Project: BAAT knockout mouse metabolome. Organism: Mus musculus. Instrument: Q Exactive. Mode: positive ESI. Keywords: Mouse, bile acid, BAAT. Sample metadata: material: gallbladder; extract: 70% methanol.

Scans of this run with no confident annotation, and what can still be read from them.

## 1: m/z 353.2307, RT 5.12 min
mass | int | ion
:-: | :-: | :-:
55.054 | 0.802 | C4H7+
79.054 | 0.317 | C6H7+
81.070 | 0.660 | C6H9+
83.049 | 0.787 | C5H7O+
93.070 | 0.443 | C7H9+
101.060 | 1.000 | C5H9O2+
105.070 | 0.601 | C8H9+
111.044 | 0.784 | C6H7O2+
119.085 | 0.383 | C9H11+
129.055 | 0.520 | C6H9O3+
131.086 | 0.362 | C10H11+
143.085 | 0.320 | C11H11+
145.101 | 0.340 | C11H13+
157.101 | 0.631 | C12H13+ (C8H20O5 lost)
225.164 | 0.322 | C17H21+ (C3H12O5 lost)
237.163 | 0.525 | C18H21+ (C2H12O5 lost)
252.187 | 0.382 | C19H24+•
317.209 | 0.366 | 
ID: Tentatively PGI2, CCCCCC(O)C=CC1C(O)CC2OC(=CCCCC(=O)O)CC21 or a related isomer (C20H32O5, [M+H]+). Estimated probability 0.52.
Structure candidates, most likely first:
  0.30 6-keto-PGF1a, CCCCCC(O)C=CC1C(O)CC(O)C1CC(=O)CCCCC(=O)O as [M+H-H2O]+
  0.19 PGI2, CCCCCC(O)C=CC1C(O)CC2OC(=CCCCC(=O)O)CC21 as [M+H]+
  0.51 none of these

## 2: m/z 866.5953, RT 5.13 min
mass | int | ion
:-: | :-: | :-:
70.065 | 0.215 | C4H8N+
72.081 | 0.129 | C4H10N+
81.070 | 0.076 | C6H9+
84.044 | 0.071 | C4H6NO+
84.081 | 0.158 | C5H10N+
86.096 | 0.180 | C5H12N+
110.071 | 0.081 | 
145.101 | 0.068 | C11H13+
157.101 | 0.144 | C12H13+
197.132 | 0.078 | C15H17+
211.149 | 0.103 | C16H19+
225.163 | 0.087 | C17H21+
252.186 | 0.099 | 
335.236 | 0.070 | C24H31O+
353.246 | 1.000 | C24H33O2+
371.257 | 0.633 | C24H35O3+
389.267 | 0.210 | C24H37O4+
442.315 | 0.373 | C24H44NO6+
ID: Ion formula probably C48H84NO12+. This ion alone may not settle the call. Estimated probability 0.70.

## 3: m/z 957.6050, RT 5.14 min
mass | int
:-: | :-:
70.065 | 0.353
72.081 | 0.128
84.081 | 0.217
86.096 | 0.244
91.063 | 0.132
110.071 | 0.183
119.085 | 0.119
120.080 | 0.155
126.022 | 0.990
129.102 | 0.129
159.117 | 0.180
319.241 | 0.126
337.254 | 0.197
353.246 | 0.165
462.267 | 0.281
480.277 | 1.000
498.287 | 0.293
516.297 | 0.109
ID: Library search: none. Formula: undetermined. Fragments with one fitting formula: 159.117 C12H15+, 129.102 C6H13N2O+, 120.080 C8H10N+, 119.085 C9H11+, 110.071 C5H8N3+, 86.096 C5H12N+, 84.081 C5H10N+, 72.081 C4H10N+, 70.065 C4H8N+.

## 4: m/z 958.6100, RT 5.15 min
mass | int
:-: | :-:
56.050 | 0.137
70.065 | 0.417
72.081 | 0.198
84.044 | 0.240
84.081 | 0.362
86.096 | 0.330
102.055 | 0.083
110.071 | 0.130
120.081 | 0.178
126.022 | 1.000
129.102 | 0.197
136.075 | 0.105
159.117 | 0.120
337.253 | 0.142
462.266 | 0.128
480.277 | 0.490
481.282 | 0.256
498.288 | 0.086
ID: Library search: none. Formula: undetermined. Fragments with one fitting formula: 159.117 C12H15+, 136.075 C8H10NO+, 129.102 C6H13N2O+, 120.081 C8H10N+, 110.071 C5H8N3+, 102.055 C4H8NO2+, 86.096 C5H12N+, 84.081 C5H10N+, 84.044 C4H6NO+, 72.081 C4H10N+, 70.065 C4H8N+, 56.050 C3H6N+.

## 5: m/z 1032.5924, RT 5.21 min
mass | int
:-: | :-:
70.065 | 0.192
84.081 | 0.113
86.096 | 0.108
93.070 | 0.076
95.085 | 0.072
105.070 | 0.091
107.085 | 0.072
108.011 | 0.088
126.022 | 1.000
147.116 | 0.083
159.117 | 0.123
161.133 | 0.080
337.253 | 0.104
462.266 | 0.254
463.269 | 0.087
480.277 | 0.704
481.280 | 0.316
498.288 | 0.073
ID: The ion is C52H91N2O14S2+. What was isolated is the M+1 isotope of that ion. Estimated probability 0.98.

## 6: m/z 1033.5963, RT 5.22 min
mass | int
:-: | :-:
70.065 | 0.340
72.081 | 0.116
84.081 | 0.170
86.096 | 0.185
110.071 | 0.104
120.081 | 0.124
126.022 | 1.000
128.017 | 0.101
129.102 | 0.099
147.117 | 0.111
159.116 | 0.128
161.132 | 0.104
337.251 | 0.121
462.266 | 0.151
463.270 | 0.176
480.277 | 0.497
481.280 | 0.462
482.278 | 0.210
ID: The ion is C52H91N2O14S2+. What was isolated is the M+2 isotope of that ion. Estimated probability 0.96.

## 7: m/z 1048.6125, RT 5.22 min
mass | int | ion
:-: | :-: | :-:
70.065 | 0.435 | C4H8N+
72.081 | 0.136 | C4H10N+
84.044 | 0.110 | C4H6NO+
84.081 | 0.214 | C5H10N+
86.096 | 0.267 | C5H12N+
95.086 | 0.098 | C7H11+
105.070 | 0.086 | C8H9+
110.071 | 0.132 | C5H8N3+
120.081 | 0.109 | C8H10N+
126.022 | 1.000 | C2H8NO3S+
129.102 | 0.096 | C6H13N2O+
136.075 | 0.088 | C8H10NO+
145.101 | 0.099 | C11H13+
147.117 | 0.095 | C11H15+
159.117 | 0.178 | C12H15+
337.254 | 0.101 | C19H35N3S+•
462.266 | 0.206 | 
480.277 | 0.813 | C26H42NO5S+
ID: Ion formula probably C52H94N3O14S2+. This ion alone may not settle the call. Estimated probability 0.88.

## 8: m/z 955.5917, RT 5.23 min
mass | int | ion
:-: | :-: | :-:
55.054 | 0.092 | C4H7+
56.050 | 0.179 | C3H6N+
70.065 | 1.000 | C4H8N+
72.081 | 0.366 | C4H10N+
74.060 | 0.063 | C3H8NO+
84.044 | 0.246 | C4H6NO+
84.081 | 0.620 | C5H10N+
86.096 | 0.648 | C5H12N+
102.055 | 0.056 | C4H8NO2+
110.071 | 0.388 | 
120.081 | 0.308 | C8H10N+
126.022 | 0.339 | C2H8NO3S+
129.102 | 0.311 | C6H13N2O+
136.076 | 0.123 | C8H10NO+
337.252 | 0.055 | 
462.262 | 0.082 | 
480.278 | 0.382 | C26H42NO5S+
498.286 | 0.106 | 
ID: Ion formula probably C54H87N2O8S2+. This ion alone may not settle the call. Estimated probability 0.64.

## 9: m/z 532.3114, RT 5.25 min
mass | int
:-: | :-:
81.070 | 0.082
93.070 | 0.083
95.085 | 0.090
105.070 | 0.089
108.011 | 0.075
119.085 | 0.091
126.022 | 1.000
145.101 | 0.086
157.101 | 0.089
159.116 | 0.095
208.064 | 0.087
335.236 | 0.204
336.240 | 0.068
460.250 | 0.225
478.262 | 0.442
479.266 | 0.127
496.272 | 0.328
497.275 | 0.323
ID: Ion C26H47N2O7S+, likely [M+NH4]+ of C26H43NO7S; structure open. Class: Steroids and steroid derivatives. What was isolated is the M+1 isotope of that ion. Estimated probability 0.82.

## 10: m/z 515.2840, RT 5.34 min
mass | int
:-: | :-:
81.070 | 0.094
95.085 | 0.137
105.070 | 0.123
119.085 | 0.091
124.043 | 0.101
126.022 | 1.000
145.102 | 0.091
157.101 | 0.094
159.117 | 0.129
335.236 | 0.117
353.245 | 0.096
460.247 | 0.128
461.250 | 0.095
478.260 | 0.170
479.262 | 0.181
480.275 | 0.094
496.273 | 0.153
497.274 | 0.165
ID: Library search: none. Formula: undetermined. Neutral losses: H2O to 497.274, 2 H2O to 479.262. Fragments with one fitting formula: 159.117 C12H15+, 157.101 C12H13+, 119.085 C9H11+, 105.070 C8H9+, 95.085 C7H11+, 81.070 C6H9+.

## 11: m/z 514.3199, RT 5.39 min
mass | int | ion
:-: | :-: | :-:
81.070 | 0.137 | C6H9+
93.070 | 0.140 | C7H9+
95.085 | 0.185 | C7H11+
105.070 | 0.152 | C8H9+
107.085 | 0.131 | C8H11+
119.085 | 0.132 | C9H11+
124.043 | 0.862 | C3H10NO2S+
126.022 | 1.000 | C2H8NO3S+
145.101 | 0.134 | C11H13+
147.117 | 0.110 | C11H15+
159.117 | 0.171 | C12H15+
335.236 | 0.258 | C24H31O+ (C3H17NO5S lost)
337.253 | 0.114 | C24H33O+ (C3H15NO5S lost)
353.247 | 0.183 | C24H33O2+ (C3H15NO4S lost)
371.257 | 0.110 | C24H35O3+ (C3H13NO3S lost)
460.241 | 0.161 | 
478.252 | 0.333 | 
496.271 | 0.356 | 
ID: Ion formula probably C27H48NO6S+. Class: Steroids and steroid derivatives. Estimated probability 0.69.
Structure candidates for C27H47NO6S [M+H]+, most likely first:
  0.25 CC(CCC(=O)NCCS(=O)(=O)O)C1CCC2C3C(CCC12C)C1(C)CCC(O)CC1CC3(C)O
  0.06 CC(CCC(=O)NCCS(=O)(=O)O)C1CCC2C3CCC4CC(O)CC(C)C4(C)C3CC(O)C12C
  0.06 CC(CCC(=O)NCCS(=O)(=O)O)C1CCC2C3C(O)C(C)C4CC(O)CCC4(C)C3CCC12C
  0.04 CC(CCC(=O)NCCS(=O)(=O)O)C1CCC2C3C(O)CC4(C)CC(O)CCC4(C)C3CCC12C
  0.59 none of these

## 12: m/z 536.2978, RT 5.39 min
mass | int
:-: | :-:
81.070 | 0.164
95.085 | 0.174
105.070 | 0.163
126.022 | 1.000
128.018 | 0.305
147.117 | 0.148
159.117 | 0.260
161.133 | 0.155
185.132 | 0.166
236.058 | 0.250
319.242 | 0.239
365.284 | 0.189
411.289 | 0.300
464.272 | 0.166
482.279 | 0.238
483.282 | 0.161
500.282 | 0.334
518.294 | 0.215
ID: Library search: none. Formula: undetermined. Fragments with one fitting formula: 161.133 C12H17+, 159.117 C12H15+, 147.117 C11H15+, 105.070 C8H9+, 95.085 C7H11+, 81.070 C6H9+.

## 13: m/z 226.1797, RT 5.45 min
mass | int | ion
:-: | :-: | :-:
55.054 | 0.245 | C4H7+ (C9H17NO2 lost)
57.070 | 0.125 | C4H9+ (C9H15NO2 lost)
67.054 | 0.102 | C5H7+ (C8H17NO2 lost)
69.070 | 0.193 | C5H9+ (C8H15NO2 lost)
79.054 | 0.118 | C6H7+ (C7H17NO2 lost)
81.070 | 0.300 | C6H9+ (C7H15NO2 lost)
83.085 | 0.316 | C6H11+ (C7H13NO2 lost)
93.070 | 0.128 | C7H9+ (C6H15NO2 lost)
95.085 | 0.209 | C7H11+ (C6H13NO2 lost)
97.101 | 0.152 | C7H13+ (C6H11NO2 lost)
107.085 | 0.175 | C8H11+ (C5H13NO2 lost)
116.972 | 0.172 | 
117.980 | 0.314 | 
121.101 | 0.144 | C9H13+ (C4H11NO2 lost)
161.969 | 0.253 | 
163.148 | 0.200 | C12H19+ (CH5NO2 lost)
180.174 | 0.467 | C12H22N+ (CH2O2 lost)
226.180 | 1.000 | precursor
ID: Ion formula probably C13H24NO2+. Estimated probability 0.81.
Structure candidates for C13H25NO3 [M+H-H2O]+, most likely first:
  0.11 13-amino-13-oxotridecanoic acid, NC(=O)CCCCCCCCCCCC(=O)O (in silico)
  0.89 none of these

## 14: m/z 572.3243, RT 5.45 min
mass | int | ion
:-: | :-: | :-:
81.070 | 0.154 | C6H9+
105.070 | 0.190 | C8H9+
119.085 | 0.191 | C9H11+
126.022 | 1.000 | C2H8NO3S+
131.085 | 0.171 | C10H11+
145.101 | 0.181 | C11H13+
157.101 | 0.156 | C12H13+
159.117 | 0.284 | C12H15+
173.132 | 0.198 | C13H17+
185.133 | 0.243 | C14H17+
199.148 | 0.149 | C15H19+
236.058 | 0.265 | C8H14NO5S+
319.241 | 0.338 | 
365.285 | 0.226 | C26H37O+
411.289 | 0.372 | C27H39O3+ (C2H11NO5S lost)
500.283 | 0.483 | C29H42NO4S+ (H8O4 lost)
518.294 | 0.636 | C29H44NO5S+ (3 H2O lost)
536.304 | 0.670 | C29H46NO6S+ (2 H2O lost)
ID: Ion formula probably C29H50NO8S+. Class: Steroids and steroid derivatives. Estimated probability 0.69.

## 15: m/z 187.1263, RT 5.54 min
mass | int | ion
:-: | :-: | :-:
55.055 | 0.107 | C4H7+ (C5H12N2S lost)
83.085 | 0.304 | C6H11+ from *C1CCCCC1
88.021 | 1.000 | C3H6NS+ (C6H13N lost)
105.048 | 0.037 | 
118.967 | 0.148 | 
119.975 | 0.176 | 
123.080 | 0.022 | 
130.159 | 0.024 | 
142.069 | 0.020 | 
187.126 | 0.342 | precursor
ID: Likely 3-cyclohexyl-1,1-dimethylthiourea, CN(C)C(=S)NC1CCCCC1 (C9H18N2S, [M+H]+). Class: Thioureas. Estimated probability 0.74.
Structure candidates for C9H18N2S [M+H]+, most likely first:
  0.74 3-cyclohexyl-1,1-dimethylthiourea, CN(C)C(=S)NC1CCCCC1
  0.26 none of these

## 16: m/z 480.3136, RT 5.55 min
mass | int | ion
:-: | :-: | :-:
93.070 | 0.128 | C7H9+
105.070 | 0.163 | C8H9+
107.085 | 0.162 | C8H11+
108.048 | 0.194 | C3H10NOS+
119.085 | 0.142 | C9H11+
126.022 | 1.000 | C2H8NO3S+
133.101 | 0.133 | C10H13+
145.101 | 0.151 | C11H13+
147.117 | 0.134 | C11H15+
157.101 | 0.149 | C12H13+
159.117 | 0.203 | C12H15+
199.148 | 0.135 | C15H19+
209.132 | 0.184 | C16H17+
319.241 | 0.235 | C24H31+ (C3H15NO4S lost)
337.252 | 0.473 | C24H33O+ (C3H13NO3S lost)
380.294 | 0.149 | C26H38NO+ (CH8O3S lost)
444.292 | 0.175 | C27H42NO2S+ (2 H2O lost)
462.264 | 0.546 | 
ID: Ion C27H46NO4S+, likely [M+H]+ of C27H45NO4S; structure open. Class: Steroids and steroid derivatives. A better scan would help confirm this. Estimated probability 0.91.
Structure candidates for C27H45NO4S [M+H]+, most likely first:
  0.10 CSCCNC(=O)CCC(C)C1CCC2C3C(O)CC4CC(O)CCC4(C)C3CC(=O)C12C (in silico)
  0.90 none of these

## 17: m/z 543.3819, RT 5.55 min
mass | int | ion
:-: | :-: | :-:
98.060 | 0.480 | C5H8NO+
107.085 | 0.103 | C8H11+
108.048 | 1.000 | C3H10NOS+
133.101 | 0.104 | C10H13+
157.101 | 0.138 | C12H13+
159.117 | 0.106 | C12H15+
209.133 | 0.166 | 
213.163 | 0.094 | C16H21+
295.206 | 0.102 | C21H27O+
295.242 | 0.094 | C22H31+
319.242 | 0.317 | C16H35N2O2S+
337.252 | 0.488 | C16H37N2O3S+
380.294 | 0.648 | C26H38NO+ (C3H17NO4S lost)
398.303 | 0.319 | C26H40NO2+ (C3H15NO3S lost)
444.292 | 0.840 | C27H42NO2S+ (C2H13NO3 lost)
462.303 | 0.747 | C27H44NO3S+ (C2H11NO2 lost)
480.313 | 0.750 | C27H46NO4S+ (C2H9NO lost)
498.324 | 0.821 | C27H48NO5S+ (C2H7N lost)
ID: Ion C29H55N2O5S+, likely [M+NH4]+ of C29H51NO5S; structure open. Class: Steroids and steroid derivatives. Estimated probability 0.71.

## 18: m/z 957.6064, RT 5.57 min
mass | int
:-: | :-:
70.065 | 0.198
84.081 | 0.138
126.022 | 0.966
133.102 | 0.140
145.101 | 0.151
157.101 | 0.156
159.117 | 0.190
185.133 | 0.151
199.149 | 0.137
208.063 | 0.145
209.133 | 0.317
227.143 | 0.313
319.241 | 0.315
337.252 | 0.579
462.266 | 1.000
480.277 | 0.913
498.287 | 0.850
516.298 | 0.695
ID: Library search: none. Formula: undetermined. Fragments with one fitting formula: 159.117 C12H15+, 157.101 C12H13+, 145.101 C11H13+, 133.102 C10H13+, 84.081 C5H10N+, 70.065 C4H8N+.

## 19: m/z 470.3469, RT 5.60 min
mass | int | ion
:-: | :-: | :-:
58.005 | 0.062 | 
91.063 | 0.211 | 
143.085 | 0.062 | C11H11+
145.101 | 0.081 | C11H13+
147.117 | 0.079 | C11H15+
159.117 | 0.097 | C12H15+
171.116 | 0.096 | C13H15+
183.116 | 0.074 | C14H15+
243.138 | 0.117 | C16H19O2+
255.210 | 0.118 | C19H27+
353.246 | 1.000 | C24H33O2+ (C2H15NO4 lost)
364.944 | 0.085 | 
371.257 | 0.917 | C24H35O3+ (C2H13NO3 lost)
389.265 | 0.406 | 
407.280 | 0.223 | C24H39O5+ (C2H9NO lost)
425.288 | 0.093 | 
470.346 | 0.306 | precursor
ID: Ion formula probably C26H48NO6+. Class: Steroids and steroid derivatives. Estimated probability 0.75.

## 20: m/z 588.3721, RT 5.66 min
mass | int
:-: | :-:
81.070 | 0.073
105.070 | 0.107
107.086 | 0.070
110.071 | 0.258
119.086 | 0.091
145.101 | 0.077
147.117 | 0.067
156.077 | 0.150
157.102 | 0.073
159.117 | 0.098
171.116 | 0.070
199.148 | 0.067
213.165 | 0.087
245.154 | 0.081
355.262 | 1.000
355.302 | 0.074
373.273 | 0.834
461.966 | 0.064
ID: The ion is C30H54NO10+. Much of the strong signal is not assigned to this ion.

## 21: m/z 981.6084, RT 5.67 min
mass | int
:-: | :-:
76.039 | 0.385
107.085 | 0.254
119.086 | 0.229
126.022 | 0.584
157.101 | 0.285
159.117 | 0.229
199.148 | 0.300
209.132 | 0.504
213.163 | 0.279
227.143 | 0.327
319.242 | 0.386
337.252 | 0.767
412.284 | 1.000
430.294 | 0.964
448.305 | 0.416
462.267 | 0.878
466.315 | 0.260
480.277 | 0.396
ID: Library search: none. Formula: undetermined. Fragments with one fitting formula: 159.117 C12H15+, 157.101 C12H13+, 119.086 C9H11+, 107.085 C8H11+, 76.039 C2H6NO2+.

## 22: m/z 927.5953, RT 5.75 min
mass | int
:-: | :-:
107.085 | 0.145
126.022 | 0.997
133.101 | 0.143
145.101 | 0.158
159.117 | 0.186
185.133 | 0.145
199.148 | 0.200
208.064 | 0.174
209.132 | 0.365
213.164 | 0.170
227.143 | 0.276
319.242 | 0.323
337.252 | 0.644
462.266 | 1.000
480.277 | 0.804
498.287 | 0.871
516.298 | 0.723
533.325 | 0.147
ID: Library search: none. Formula: undetermined. Fragments with one fitting formula: 159.117 C12H15+, 145.101 C11H13+, 133.101 C10H13+, 107.085 C8H11+.

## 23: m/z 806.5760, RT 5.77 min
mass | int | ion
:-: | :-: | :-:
93.070 | 0.049 | C7H9+
105.070 | 0.062 | C8H9+
107.085 | 0.061 | C8H11+
119.085 | 0.064 | C9H11+
133.101 | 0.056 | C10H13+
159.116 | 0.080 | C12H15+
171.117 | 0.104 | C13H15+
185.132 | 0.055 | C14H17+
199.148 | 0.066 | C15H19+
213.127 | 0.061 | C15H17O+
213.163 | 0.078 | C16H21+
231.137 | 0.058 | 
281.226 | 0.088 | C21H29+
323.236 | 0.117 | C23H31O+
341.247 | 1.000 | C23H33O2+
359.257 | 0.616 | C23H35O3+
377.268 | 0.170 | C23H37O4+
412.305 | 0.272 | C23H42NO5+
ID: Ion formula probably C46H80NO10+. This ion alone may not settle the call. Estimated probability 0.50.

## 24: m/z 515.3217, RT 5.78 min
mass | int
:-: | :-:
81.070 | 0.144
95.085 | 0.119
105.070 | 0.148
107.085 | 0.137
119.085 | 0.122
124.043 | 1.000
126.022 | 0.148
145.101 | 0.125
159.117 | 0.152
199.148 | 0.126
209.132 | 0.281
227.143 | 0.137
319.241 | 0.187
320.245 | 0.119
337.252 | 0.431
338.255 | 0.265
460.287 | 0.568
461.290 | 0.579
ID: Tentatively CC(CCC(=O)NCCS(C)(=O)=O)C1CCC2C3C(O)CC4CC(O)CCC4(C)C3CC(O)C12C or a related isomer (C27H47NO6S, [M+H]+). Class: Steroids and steroid derivatives. What was isolated is the M+1 isotope of that ion. Estimated probability 0.51.

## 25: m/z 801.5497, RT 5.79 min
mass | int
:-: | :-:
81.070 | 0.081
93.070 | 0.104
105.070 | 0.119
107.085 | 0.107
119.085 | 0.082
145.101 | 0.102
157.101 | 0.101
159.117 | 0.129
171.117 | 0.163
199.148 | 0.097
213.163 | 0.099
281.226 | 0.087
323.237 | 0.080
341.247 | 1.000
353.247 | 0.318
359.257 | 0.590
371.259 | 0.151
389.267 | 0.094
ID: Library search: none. Formula: undetermined. Fragments with one fitting formula: 171.117 C13H15+, 159.117 C12H15+, 157.101 C12H13+, 145.101 C11H13+, 119.085 C9H11+, 107.085 C8H11+, 105.070 C8H9+, 93.070 C7H9+, 81.070 C6H9+.
